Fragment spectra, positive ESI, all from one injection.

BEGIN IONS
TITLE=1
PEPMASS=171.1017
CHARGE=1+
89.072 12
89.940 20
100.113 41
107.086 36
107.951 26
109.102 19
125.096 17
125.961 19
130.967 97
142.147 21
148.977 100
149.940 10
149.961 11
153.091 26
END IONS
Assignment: C9H15O3+; most likely C9H14O3 as [M+H]+. No structure assigned. Some main peaks are unassigned, so the spectrum may be mixed. Eluted at 74 s.

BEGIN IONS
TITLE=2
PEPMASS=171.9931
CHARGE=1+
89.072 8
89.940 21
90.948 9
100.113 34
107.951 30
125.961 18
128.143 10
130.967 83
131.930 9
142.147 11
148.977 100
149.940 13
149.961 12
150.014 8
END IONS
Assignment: Likely inorganic or metal-containing ion. Confidence 0.80. Eluted at 76 s.

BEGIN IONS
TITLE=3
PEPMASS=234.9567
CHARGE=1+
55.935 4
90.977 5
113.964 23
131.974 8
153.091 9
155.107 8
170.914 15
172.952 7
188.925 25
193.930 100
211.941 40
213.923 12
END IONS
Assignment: Likely inorganic or metal-containing ion. Confidence 0.80. Eluted at 80 s.

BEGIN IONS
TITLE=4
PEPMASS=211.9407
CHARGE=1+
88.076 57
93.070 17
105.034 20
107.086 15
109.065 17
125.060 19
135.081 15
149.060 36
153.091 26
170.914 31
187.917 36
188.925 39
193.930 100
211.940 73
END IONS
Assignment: Likely inorganic or metal-containing ion. This scan alone may not settle the call. Confidence 0.78. Eluted at 76 s.

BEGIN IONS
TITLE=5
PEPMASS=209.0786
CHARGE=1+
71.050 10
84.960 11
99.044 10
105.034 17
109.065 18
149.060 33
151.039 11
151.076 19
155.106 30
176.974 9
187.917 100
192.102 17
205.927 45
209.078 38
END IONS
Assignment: Ion formula C9H14NaO4+; adduct and structure open. Another ion of the same compound would help confirm this. Some main peaks are unassigned, so the spectrum may be mixed. Eluted at 75 s.

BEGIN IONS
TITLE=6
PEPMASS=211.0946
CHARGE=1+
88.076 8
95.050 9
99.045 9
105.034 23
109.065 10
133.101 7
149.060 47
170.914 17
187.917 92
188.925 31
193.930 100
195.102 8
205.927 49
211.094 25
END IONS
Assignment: Best ion formula, uncertain: C9H16NaO4+. The call may need more than this one scan. Some main peaks are unassigned, so the spectrum may be mixed. Eluted at 74 s.

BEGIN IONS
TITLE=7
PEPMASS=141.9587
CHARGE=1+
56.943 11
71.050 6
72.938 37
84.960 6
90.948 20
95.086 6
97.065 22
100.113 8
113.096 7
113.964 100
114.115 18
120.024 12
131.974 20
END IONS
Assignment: Probably not a sample metabolite as such: iron adduct ion, FeC3H4NO2+. Confidence 0.97. Eluted at 74 s.

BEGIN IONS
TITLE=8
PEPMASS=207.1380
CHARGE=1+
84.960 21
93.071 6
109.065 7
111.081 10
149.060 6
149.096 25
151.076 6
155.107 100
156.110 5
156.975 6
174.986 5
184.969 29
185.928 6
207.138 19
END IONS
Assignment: Best ion formula, uncertain: C13H19O2+. Confidence 0.64. Eluted at 81 s.
Annotated peaks: 207.138 precursor | 155.107 C9H15O2+ | 151.076 C9H11O2+ | 149.096 C10H13O+ | 149.060 C9H9O2+ | 111.081 C7H11O+ | 109.065 C7H9O+ | 93.071 C7H9+

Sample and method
Sample origin: Homo sapiens
MS platform: Q Exactive
Study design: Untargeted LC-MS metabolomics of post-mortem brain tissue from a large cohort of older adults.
Material: brain tissue
Study: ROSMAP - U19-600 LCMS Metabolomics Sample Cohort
Tags: brain
Repository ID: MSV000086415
